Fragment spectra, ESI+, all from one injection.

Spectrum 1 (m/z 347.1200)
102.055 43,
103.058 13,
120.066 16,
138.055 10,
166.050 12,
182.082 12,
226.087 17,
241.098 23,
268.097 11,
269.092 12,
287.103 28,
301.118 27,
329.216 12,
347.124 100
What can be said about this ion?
Probably not a sample metabolite as such: calcium adduct ion, CaC17H24N2OCl+. Retention 4.1 min.

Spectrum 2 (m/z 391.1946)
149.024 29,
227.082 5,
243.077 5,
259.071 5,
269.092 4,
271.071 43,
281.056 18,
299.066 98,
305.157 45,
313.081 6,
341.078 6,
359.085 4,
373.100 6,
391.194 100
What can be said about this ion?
Ion formula C16H32NaO9+; adduct and structure open. Another ion of the same compound would help confirm this. Retention 4.1 min.

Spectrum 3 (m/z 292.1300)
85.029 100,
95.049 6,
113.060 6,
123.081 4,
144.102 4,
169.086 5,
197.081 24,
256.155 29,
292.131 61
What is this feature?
Ion formula probably C14H18N3O4+. Another ion of the same compound would help confirm this. Retention 4.1 min.
Peaks:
- 85.029 C4H5O2+
- 95.049 C6H7O+
- 113.060 C6H9O2+
- 123.081 C8H11O+
- 169.086 C9H13O3+
- 197.081 C10H13O4+ (C4H5N3 lost)
- 292.131 C14H18N3O4+ precursor

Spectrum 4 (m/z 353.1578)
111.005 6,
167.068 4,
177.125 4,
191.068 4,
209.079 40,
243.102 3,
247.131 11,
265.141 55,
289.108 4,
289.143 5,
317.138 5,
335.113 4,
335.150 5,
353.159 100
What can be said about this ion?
Ion formula probably C16H26NaO7+. Another ion of the same compound would help confirm this. Retention 4.1 min.
Peaks:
- 111.005 C3H4NaO3+
- 167.068 C7H12NaO3+
- 177.125 C10H18NaO+
- 191.068 C9H12NaO3+
- 209.079 C9H14NaO4+
- 243.102 C15H15O3+
- 247.131 C13H20NaO3+
- 265.141 C13H22NaO4+ (C3H4O3 lost)
- 353.159 C16H26NaO7+ precursor

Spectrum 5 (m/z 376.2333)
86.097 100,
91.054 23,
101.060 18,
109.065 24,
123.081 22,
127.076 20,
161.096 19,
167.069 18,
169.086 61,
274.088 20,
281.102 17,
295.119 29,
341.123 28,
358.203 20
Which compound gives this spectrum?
Ion formula probably C18H34NO7+. This scan alone may not settle the call. Retention 4.2 min.
Peaks:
- 91.054 C7H7+
- 101.060 C5H9O2+
- 109.065 C7H9O+
- 123.081 C8H11O+
- 127.076 C7H11O2+
- 161.096 C11H13O+
- 169.086 C9H13O3+

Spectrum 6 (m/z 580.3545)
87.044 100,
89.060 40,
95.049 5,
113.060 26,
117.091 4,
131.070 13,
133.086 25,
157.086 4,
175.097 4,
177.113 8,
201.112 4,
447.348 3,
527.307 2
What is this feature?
Ion formula probably C24H54NO14+. Retention 4.2 min.
Structure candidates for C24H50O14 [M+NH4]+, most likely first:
- OCCOCCOCCOCCOCCOCCOCCOCCOCCOCCOCCOCCOO 20%
- OCCOCCOCCOCCOCCOCCOOCCOCCOCCOCCOCCOCCO 4%
- none of these 76%
Peaks:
- 87.044 C4H7O2+
- 89.060 C4H9O2+
- 95.049 C6H7O+
- 113.060 C6H9O2+
- 117.091 C6H13O2+
- 131.070 C6H11O3+
- 133.086 C6H13O3+
- 157.086 C8H13O3+
- 177.113 C8H17O4+

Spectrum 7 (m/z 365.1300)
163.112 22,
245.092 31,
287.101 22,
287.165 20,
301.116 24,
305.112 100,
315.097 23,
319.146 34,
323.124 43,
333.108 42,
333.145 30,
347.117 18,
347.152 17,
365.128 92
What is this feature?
Fragments with one fitting formula: 163.112 C11H15O+. No formula scored well. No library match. Retention 4.2 min.

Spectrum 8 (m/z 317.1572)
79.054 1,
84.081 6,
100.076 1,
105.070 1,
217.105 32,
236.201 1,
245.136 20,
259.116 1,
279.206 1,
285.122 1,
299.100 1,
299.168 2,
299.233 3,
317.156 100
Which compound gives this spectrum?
Fragments with one fitting formula: 84.081 C5H10N+. Possible markers: 84.081 (lysine or pipecolate immonium). No formula scored well. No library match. Retention 4.2 min.

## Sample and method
Organism or sample type: Pseudo-nitzschia delicatissima
Acquired on: Q-Exactive
Run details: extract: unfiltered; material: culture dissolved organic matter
Title: Pseudonitzschia Metabolomes
